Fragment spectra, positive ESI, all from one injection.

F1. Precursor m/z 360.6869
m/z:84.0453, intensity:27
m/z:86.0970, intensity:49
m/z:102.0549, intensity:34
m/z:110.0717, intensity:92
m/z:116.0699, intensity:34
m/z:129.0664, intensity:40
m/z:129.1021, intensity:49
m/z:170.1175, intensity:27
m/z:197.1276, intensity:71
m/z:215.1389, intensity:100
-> Small ions: 116.0699 C5H10NO2+, 102.0549 C4H8NO2+, 86.0970 C5H12N+, 84.0453 C4H6NO+. Often a marker: 86.0970 (leucine or isoleucine immonium), 84.0453 (glutamate or glutamine fragment); isomers are possible. No confident formula. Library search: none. It comes off at 2.0 min.

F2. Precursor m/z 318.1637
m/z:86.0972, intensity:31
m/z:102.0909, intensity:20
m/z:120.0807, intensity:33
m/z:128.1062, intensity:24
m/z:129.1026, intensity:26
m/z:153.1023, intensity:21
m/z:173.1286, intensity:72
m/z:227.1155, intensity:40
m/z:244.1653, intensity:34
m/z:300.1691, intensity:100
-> Neutral losses: C2H2O3 to 244.1653. Small ions: 86.0972 C5H12N+. Often a marker: 86.0972 (leucine or isoleucine immonium); isomers are possible. No confident formula. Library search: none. It comes off at 2.0 min.

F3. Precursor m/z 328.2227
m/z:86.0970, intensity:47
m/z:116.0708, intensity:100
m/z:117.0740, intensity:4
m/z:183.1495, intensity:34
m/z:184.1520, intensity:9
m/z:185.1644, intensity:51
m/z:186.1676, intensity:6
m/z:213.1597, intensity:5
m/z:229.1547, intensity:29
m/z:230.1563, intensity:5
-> [M+H]+ of C16H29N3O4; a weak lead is Ile-Val-Pro, CCC(C)C(N)C(=O)NC(C(=O)N1CCCC1C(=O)O)C(C)C or something close to it. Class: Carboxylic acids and derivatives. Estimated probability 0.52. It comes off at 2.0 min.
Annotated peaks: 86.0970 C5H12N+; 116.0708 C5H10NO2+; 183.1495 C10H19N2O+; 185.1644 C10H21N2O+; 213.1597 C11H21N2O2+; 229.1547 C11H21N2O3+
Candidates for C16H29N3O4 [M+H]+, with the chance of each: Val-Leu-Pro, CC(C)CC(NC(=O)C(N)C(C)C)C(=O)N1CCCC1C(=O)O (29%); Val-Ile-Pro, CCC(C)C(NC(=O)C(N)C(C)C)C(=O)N1CCCC1C(=O)O (15%); Ile-Val-Pro, CCC(C)C(N)C(=O)NC(C(=O)N1CCCC1C(=O)O)C(C)C (3%); Leu-Val-Pro, CC(C)CC(N)C(=O)NC(C(=O)N1CCCC1C(=O)O)C(C)C (3%); something else (50%)

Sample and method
Source given for the study: environmental samples
Mass spectrometer: maXis
Preparation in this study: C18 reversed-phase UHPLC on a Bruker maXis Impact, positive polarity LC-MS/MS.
Material: bacterial isolate
Setting: cave
Data set: Cave Bacteria Metabolic Profiling
